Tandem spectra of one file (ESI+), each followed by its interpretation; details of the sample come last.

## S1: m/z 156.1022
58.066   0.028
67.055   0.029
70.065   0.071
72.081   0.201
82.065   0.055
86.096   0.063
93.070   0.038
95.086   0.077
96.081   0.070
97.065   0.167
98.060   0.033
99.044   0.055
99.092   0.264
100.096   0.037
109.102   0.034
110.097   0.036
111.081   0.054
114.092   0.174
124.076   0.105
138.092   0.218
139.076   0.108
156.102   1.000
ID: Likely formula C8H13NO2 ([M+H]+, ion C8H14NO2+). Retention 1.1 min.
Peak formulas, by exact mass: 58.066 = C3H8N+ | 67.055 = C5H7+ | 70.065 = C4H8N+ | 72.081 = C4H10N+ | 82.065 = C5H8N+ | 86.096 = C5H12N+ | 93.070 = C7H9+ | 95.086 = C7H11+ | 96.081 = C6H10N+ | 97.065 = C6H9O+ | 98.060 = C5H8NO+ | 99.044 = C5H7O2+ | 110.097 = C7H12N+ | 111.081 = C7H11O+ | 114.092 = C6H12NO+ | 124.076 = C7H10NO+ | 138.092 = C8H12NO+ | 139.076 = C8H11O2+ | 156.102 = precursor

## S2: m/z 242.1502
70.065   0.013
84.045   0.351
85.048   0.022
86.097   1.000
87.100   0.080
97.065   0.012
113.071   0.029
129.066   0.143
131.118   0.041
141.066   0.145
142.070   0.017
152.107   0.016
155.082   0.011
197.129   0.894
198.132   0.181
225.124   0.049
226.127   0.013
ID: [M+H]+ of C11H19N3O3; a weak lead is CC(C)CC1NC(=O)C(CCC(N)=O)NC1=O or something close to it. Retention 1.5 min.
Possible structures for C11H19N3O3 [M+H]+ (probability): CC(C)CC1NC(=O)C(CCC(N)=O)NC1=O: 51% | CC(C)CC(NC(=O)C1CCC(=O)N1)C(N)=O: 14% | other: 35%
Peak formulas, by exact mass: 84.045 = C4H6NO+ | 86.097 = C5H12N+ | 129.066 = C5H9N2O2+ | 131.118 = C6H15N2O+ | 141.066 = C6H9N2O2+ | 197.129 = C10H17N2O2+ | 225.124 = C11H17N2O3+

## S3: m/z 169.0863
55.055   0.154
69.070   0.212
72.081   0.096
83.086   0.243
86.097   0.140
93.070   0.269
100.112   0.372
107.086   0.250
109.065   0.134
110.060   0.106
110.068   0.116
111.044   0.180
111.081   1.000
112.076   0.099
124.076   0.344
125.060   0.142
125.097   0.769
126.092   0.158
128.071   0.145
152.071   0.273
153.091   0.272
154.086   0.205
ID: Losses from the precursor: CO2 to 125.097, C2H4O2 to 109.065, C3H2O3 to 83.086. By mass alone: 128.071 C6H10NO2+, 125.097 C8H13O+, 125.060 C7H9O2+, 124.076 C7H10NO+, 112.076 C6H10NO+, 111.081 C7H11O+, 111.044 C6H7O2+, 110.060 C6H8NO+, 109.065 C7H9O+, 107.086 C8H11+, 93.070 C7H9+, 83.086 C6H11+, 69.070 C5H9+, 55.055 C4H7+. No formula scored well. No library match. Retention 1.2 min.

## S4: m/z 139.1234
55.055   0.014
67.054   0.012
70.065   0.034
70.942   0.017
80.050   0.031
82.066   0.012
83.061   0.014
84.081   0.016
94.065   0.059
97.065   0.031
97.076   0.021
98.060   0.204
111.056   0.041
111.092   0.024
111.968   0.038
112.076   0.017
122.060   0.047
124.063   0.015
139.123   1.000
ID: Composition C8H15N2+; not identified further. A better scan would help confirm this. Retention 1.0 min.

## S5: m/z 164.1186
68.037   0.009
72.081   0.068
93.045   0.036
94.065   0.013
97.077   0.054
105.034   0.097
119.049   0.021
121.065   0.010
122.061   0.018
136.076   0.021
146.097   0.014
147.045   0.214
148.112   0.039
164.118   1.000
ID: Tentative composition C9H14N3+. Another ion of the same compound would help confirm this. Retention 1.2 min.

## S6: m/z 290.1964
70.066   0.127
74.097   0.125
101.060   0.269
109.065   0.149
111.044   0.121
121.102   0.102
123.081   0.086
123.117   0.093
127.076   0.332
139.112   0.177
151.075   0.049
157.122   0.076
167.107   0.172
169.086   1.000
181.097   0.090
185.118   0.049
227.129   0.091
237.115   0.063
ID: Tentative composition C14H28NO5+. Retention 1.3 min.
Peak formulas, by exact mass: 101.060 = C5H9O2+ | 109.065 = C7H9O+ | 111.044 = C6H7O2+ | 121.102 = C9H13+ | 123.117 = C9H15+ | 127.076 = C7H11O2+ | 139.112 = C9H15O+ | 151.075 = C9H11O2+ | 157.122 = C9H17O2+ | 185.118 = C10H17O3+ | 227.129 = C12H19O4+

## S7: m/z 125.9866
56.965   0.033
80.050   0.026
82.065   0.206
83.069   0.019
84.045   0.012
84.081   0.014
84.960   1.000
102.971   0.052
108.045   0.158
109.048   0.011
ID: Probably not a sample metabolite as such: calcium adduct ion, CaC3H4NO2+. Retention 1.2 min.

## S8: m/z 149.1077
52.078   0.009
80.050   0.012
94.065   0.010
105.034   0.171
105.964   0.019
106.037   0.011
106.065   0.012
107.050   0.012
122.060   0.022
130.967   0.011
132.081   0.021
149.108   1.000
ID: Tentative composition C9H13N2+. A better scan would help confirm this. Retention 1.0 min.

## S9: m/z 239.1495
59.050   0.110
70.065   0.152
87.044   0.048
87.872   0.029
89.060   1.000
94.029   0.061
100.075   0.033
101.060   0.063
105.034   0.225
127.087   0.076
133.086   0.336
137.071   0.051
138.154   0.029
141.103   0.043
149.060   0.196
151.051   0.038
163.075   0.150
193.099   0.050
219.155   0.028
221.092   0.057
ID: By mass alone: 137.071 C7H9N2O+, 133.086 C6H13O3+, 127.087 C6H11N2O+, 94.029 C5H4NO+, 89.060 C4H9O2+, 70.065 C4H8N+, 59.050 C3H7O+. No formula scored well. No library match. Retention 1.0 min.

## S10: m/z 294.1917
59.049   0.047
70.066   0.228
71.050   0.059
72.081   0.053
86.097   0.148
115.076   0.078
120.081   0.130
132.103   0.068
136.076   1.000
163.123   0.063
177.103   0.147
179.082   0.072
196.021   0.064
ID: Candidate ion formulas, none certain: C13H28NO6+ (69% of fragment height). Assuming C13H28NO6+: main product ions: 115.076 C6H11O2+, 71.050 C4H7O+, 59.049 C3H7O+. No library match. Retention 1.4 min.

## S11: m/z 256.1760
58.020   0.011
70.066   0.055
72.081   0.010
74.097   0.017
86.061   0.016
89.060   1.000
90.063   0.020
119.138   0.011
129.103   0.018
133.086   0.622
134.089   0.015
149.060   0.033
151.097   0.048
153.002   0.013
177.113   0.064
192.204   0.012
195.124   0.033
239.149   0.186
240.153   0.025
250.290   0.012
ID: Likely pentaethylene glycol, OCCOCCOCCOCCOCCO (C10H22O6, [M+NH4]+). Class: Organooxygen compounds. Retention 1.0 min.
Possible structures for C10H22O6 [M+NH4]+ (probability): pentaethylene glycol, OCCOCCOCCOCCOCCO: 90% | other: 10%
Peak formulas, by exact mass: 89.060 = C4H9O2+ (*CCOCCO) | 133.086 = C6H13O3+ (*CCOCCOCCO) | 151.097 = C6H15O4+ (*OCCOCCOCCO) | 177.113 = C8H17O4+ (*CCOCCOCCOCCO) | 239.149 = C10H23O6+

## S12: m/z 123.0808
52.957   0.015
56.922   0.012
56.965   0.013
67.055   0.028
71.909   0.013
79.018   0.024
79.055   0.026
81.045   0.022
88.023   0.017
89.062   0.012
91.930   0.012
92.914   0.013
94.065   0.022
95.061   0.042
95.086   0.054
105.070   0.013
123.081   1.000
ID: Composition C8H11O+; not identified further. A better scan would help confirm this. Retention 0.9 min.

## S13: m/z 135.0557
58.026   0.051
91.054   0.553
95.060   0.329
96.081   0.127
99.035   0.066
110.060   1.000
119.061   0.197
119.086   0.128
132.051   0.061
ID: Composition C7H7N2O+; not identified further. A better scan would help confirm this. Some main peaks are unassigned, so the spectrum may be mixed. Retention 1.3 min.

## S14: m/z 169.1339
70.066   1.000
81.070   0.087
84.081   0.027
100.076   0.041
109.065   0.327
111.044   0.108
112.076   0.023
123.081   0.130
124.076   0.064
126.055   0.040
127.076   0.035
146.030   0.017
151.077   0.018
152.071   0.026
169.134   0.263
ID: Likely formula C9H16N2O ([M+H]+, ion C9H17N2O+). Retention 1.0 min.
Peak formulas, by exact mass: 70.066 = C4H8N+ | 81.070 = C6H9+ | 100.076 = C5H10NO+ | 109.065 = C7H9O+ | 124.076 = C7H10NO+ | 169.134 = precursor

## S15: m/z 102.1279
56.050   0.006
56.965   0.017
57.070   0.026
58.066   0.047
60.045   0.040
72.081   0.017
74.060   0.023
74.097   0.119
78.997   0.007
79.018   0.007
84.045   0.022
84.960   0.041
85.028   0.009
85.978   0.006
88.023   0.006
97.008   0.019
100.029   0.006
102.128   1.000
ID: Likely Triethylamine, CCN(CC)CC (C6H15N, [M+H]+). Retention 1.1 min.
Possible structures for C6H15N [M+H]+ (probability): Triethylamine, CCN(CC)CC: 73% | other: 27%
Peak formulas, by exact mass: 57.070 = C4H9+ | 58.066 = C3H8N+ | 72.081 = C4H10N+ | 74.097 = C4H12N+ | 102.128 = precursor

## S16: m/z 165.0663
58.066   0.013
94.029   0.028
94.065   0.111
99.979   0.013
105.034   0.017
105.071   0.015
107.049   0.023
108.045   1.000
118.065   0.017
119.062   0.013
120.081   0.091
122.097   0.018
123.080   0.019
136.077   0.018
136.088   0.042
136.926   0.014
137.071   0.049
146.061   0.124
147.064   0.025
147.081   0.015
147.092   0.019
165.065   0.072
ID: Likely formula C8H8N2O2 ([M+H]+, ion C8H9N2O2+). Retention 0.9 min.
Peak formulas, by exact mass: 94.065 = C6H8N+ | 108.045 = C6H6NO+ | 137.071 = C7H9N2O+ | 165.065 = precursor

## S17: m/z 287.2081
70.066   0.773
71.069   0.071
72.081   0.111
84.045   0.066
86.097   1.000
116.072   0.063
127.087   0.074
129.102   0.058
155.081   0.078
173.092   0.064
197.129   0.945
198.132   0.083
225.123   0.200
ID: Tentative composition C13H27N4O3+. The call may need more than this one scan. Retention 1.5 min.
Peak formulas, by exact mass: 70.066 = C4H8N+ | 72.081 = C4H10N+ | 84.045 = C4H6NO+ | 86.097 = C5H12N+ | 116.072 = C5H10NO2+ | 127.087 = C6H11N2O+ | 129.102 = C6H13N2O+ | 155.081 = C7H11N2O2+ | 173.092 = C7H13N2O3+ | 197.129 = C10H17N2O2+

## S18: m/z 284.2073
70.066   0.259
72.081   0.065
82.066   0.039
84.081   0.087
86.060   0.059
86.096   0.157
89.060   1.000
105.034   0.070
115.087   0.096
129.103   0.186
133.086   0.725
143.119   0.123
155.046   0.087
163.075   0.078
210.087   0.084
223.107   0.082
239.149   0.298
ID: Tentative composition C12H30NO6+. Class: Organooxygen compounds. Retention 1.0 min.
Peak formulas, by exact mass: 89.060 = C4H9O2+ | 105.034 = C7H5O+ | 133.086 = C6H13O3+ | 239.149 = C10H23O6+

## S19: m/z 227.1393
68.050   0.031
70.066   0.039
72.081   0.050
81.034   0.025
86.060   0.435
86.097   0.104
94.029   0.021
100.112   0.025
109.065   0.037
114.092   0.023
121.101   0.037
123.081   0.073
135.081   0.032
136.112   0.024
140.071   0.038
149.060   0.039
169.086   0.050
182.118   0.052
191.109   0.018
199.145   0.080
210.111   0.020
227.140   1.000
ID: [M+H]+ of C11H18N2O3; a weak lead is cyclo(L-Leu-L-4-Hyp), CC(C)CC1NC(=O)C2CC(O)CN2C1=O or something close to it. Class: Carboxylic acids and derivatives. Retention 1.3 min.
Possible structures for C11H18N2O3 [M+H]+ (probability): cyclo(L-Leu-L-4-Hyp), CC(C)CC1NC(=O)C2CC(O)CN2C1=O: 20% | CC(C)CC1NC(=O)C2C(O)CCN2C1=O: 9% | CCC(C)C1NC(=O)C2CC(O)CN2C1=O: 4% | other: 67%
Peak formulas, by exact mass: 68.050 = C4H6N+ | 70.066 = C4H8N+ | 72.081 = C4H10N+ | 81.034 = C5H5O+ | 86.060 = C4H8NO+ | 86.097 = C5H12N+ | 94.029 = C5H4NO+ | 100.112 = C6H14N+ | 109.065 = C7H9O+ | 114.092 = C6H12NO+ | 121.101 = C9H13+ | 135.081 = C9H11O+ | 136.112 = C9H14N+ | 140.071 = C7H10NO2+ | 149.060 = C9H9O2+ | 169.086 = C9H13O3+ | 182.118 = C10H16NO2+ | 199.145 = C10H19N2O2+ | 227.140 = precursor

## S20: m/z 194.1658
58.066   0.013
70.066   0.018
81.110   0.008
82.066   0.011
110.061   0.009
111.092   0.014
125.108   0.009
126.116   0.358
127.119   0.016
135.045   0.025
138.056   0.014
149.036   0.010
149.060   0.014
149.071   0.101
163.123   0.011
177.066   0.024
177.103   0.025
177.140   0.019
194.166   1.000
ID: Tentative composition C11H20N3+. Another ion of the same compound would help confirm this. Retention 1.4 min.
Peak formulas, by exact mass: 70.066 = C4H8N+ | 111.092 = C6H11N2+ | 177.140 = C11H17N2+ | 194.166 = precursor

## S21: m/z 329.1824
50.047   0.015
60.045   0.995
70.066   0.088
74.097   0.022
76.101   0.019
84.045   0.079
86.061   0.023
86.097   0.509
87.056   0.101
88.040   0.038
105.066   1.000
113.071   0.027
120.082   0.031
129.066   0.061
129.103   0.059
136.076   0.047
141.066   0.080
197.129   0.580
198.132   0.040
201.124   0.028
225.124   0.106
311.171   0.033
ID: Likely formula C14H24N4O5 ([M+H]+, ion C14H25N4O5+). Retention 1.2 min.
Possible structures for C14H24N4O5 [M+H]+ (probability): CC(C)CC(NC(=O)C1CCC(=O)N1)C(=O)NC(CO)C(N)=O (in silico): 10% | other: 90%
Peak formulas, by exact mass: 60.045 = C2H6NO+ | 70.066 = C4H8N+ | 84.045 = C4H6NO+ | 86.097 = C5H12N+ | 87.056 = C3H7N2O+ | 105.066 = C3H9N2O2+ | 129.066 = C5H9N2O2+ | 129.103 = C6H13N2O+ | 136.076 = C8H10NO+ | 141.066 = C6H9N2O2+ | 197.129 = C10H17N2O2+ | 225.124 = C11H17N2O3+

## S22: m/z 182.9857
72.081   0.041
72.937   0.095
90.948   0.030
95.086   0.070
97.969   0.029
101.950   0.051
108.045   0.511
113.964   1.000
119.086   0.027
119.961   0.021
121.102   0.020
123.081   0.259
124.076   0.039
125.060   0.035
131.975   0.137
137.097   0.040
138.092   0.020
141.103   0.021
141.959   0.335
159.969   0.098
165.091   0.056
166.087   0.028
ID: Probably not a sample metabolite as such: iron adduct ion, FeC5H7N2O2+. Retention 1.5 min.

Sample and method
Source: Homo sapiens
Mass spectrometer: Q Exactive
Method: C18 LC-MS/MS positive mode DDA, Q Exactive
Material: tooth crown (enamel and dentin)
Treatment: peroxymonosulfate bleaching
Dataset: phase 3 300 human teeth samples
Accession: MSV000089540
